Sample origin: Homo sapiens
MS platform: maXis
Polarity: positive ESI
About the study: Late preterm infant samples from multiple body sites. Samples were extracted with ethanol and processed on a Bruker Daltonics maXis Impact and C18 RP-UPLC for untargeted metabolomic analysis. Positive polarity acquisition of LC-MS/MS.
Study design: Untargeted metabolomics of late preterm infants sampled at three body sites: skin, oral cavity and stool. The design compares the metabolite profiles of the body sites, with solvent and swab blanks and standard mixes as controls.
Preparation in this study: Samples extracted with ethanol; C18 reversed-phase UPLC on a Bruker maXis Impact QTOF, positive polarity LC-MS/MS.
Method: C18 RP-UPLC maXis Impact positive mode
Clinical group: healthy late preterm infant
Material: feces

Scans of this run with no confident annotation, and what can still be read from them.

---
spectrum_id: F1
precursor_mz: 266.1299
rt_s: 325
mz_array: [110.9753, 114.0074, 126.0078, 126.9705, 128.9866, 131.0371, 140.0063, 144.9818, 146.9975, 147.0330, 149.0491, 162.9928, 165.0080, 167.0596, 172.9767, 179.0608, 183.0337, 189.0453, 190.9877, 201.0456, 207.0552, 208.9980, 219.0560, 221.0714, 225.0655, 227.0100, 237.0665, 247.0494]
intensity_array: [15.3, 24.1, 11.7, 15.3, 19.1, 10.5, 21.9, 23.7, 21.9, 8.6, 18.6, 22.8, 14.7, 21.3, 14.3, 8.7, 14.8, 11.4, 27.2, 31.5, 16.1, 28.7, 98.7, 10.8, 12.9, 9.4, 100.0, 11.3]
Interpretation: Mass differences fit C2H7N to 221.0714, C3H9N to 207.0552.

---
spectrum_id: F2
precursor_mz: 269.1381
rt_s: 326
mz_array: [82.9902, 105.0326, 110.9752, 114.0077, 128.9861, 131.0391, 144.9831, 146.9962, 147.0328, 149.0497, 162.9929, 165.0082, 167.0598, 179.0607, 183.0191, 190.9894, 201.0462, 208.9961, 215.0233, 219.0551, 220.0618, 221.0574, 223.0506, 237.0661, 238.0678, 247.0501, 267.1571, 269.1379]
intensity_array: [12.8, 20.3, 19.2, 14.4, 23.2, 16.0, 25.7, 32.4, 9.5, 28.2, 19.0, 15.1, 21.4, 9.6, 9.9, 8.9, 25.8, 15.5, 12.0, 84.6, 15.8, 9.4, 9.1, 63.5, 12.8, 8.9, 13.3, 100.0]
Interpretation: Likely calcium adduct ion: CaC8H25N2O5+.

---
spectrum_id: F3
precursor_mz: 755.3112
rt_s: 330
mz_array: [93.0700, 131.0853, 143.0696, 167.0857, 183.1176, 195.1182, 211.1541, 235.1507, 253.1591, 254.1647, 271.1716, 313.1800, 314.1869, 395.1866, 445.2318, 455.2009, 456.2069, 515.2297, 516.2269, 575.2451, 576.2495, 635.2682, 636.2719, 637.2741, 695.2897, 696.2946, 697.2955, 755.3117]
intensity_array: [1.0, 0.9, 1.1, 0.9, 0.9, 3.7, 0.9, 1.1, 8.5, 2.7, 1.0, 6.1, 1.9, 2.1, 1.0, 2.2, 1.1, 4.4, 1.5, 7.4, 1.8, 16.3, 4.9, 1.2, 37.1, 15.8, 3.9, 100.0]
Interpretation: Peaks explained: 575.2451 C28H40NaO11+, 455.2009 C24H32NaO7+, 195.1182 C15H15+. Best ion formula, uncertain: C34H52NaO17+.

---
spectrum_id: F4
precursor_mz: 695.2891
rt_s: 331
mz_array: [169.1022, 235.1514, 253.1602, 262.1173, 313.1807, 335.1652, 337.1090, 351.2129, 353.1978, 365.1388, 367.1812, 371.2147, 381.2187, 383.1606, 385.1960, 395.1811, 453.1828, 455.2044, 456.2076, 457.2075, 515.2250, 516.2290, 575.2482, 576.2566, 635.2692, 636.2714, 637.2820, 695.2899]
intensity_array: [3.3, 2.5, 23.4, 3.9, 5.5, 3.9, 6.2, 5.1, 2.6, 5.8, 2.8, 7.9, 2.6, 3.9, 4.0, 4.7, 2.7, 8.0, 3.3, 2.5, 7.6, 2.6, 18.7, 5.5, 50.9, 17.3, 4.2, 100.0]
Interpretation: Ion C32H48NaO15+, likely [M+Na]+ of C32H48O15; structure open. A better scan would help confirm this.

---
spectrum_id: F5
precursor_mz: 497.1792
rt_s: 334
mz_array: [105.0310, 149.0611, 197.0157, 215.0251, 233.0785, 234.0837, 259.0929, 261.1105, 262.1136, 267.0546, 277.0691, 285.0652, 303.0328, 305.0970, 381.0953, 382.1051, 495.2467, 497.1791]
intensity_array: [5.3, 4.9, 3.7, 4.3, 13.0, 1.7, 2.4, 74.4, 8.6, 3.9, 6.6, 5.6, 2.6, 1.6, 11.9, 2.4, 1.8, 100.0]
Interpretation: Ion C25H30NaO9+, likely [M+Na]+ of C25H30O9; structure open. Class: Benzene and substituted derivatives. A better scan would help confirm this.

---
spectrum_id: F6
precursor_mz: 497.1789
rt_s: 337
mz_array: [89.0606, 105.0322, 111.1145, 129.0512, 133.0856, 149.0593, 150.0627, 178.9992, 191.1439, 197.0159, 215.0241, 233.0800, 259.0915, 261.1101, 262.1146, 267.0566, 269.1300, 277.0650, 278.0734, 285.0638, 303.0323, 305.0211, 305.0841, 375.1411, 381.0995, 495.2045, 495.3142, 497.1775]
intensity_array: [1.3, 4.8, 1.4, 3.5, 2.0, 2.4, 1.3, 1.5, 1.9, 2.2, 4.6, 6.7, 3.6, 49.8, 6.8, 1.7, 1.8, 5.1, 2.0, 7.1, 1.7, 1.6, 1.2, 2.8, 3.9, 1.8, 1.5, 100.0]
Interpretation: Ion C25H30NaO9+, likely [M+Na]+ of C25H30O9; structure open. Class: Benzene and substituted derivatives. A better scan would help confirm this.

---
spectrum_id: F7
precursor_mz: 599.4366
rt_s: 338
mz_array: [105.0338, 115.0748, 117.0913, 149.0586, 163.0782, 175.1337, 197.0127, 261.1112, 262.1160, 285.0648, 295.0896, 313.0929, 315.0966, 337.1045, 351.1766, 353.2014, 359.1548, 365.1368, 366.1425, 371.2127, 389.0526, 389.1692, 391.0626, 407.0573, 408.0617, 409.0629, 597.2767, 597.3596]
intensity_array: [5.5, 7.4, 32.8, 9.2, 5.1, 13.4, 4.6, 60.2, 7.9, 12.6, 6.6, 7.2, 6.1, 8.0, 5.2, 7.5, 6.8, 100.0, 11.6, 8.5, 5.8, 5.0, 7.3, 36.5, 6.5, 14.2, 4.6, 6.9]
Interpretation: Best ion formula, uncertain: C30H63O11+. Much of the strong signal is not assigned to this ion.

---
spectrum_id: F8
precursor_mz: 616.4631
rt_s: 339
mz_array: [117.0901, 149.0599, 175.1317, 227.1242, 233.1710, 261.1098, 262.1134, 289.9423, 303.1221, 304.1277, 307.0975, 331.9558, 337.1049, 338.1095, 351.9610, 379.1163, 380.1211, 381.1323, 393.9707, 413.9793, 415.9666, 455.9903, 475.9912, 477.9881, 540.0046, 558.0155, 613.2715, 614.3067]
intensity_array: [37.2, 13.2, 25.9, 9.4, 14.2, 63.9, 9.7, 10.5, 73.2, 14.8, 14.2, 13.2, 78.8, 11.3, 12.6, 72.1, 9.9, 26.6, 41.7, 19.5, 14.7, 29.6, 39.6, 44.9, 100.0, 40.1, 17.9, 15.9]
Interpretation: Best ion formula, uncertain: C30H66NO11+. This ion alone may not settle the call. Much of the strong signal is not assigned to this ion.
